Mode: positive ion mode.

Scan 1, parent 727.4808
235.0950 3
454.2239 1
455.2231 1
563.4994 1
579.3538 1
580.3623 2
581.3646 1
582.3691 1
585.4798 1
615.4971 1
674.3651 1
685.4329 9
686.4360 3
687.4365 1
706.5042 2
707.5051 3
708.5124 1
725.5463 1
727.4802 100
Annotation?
Tentative composition C45H69NaO4P+. This ion alone may not settle the call. Retention time: 11.4 min.

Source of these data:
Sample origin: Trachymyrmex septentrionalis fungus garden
Acquired on: maXis
Extract: dichloromethane/methanol
Method: C18 reversed phase, ESI, maXis Q-TOF
Material: fungus garden
Title: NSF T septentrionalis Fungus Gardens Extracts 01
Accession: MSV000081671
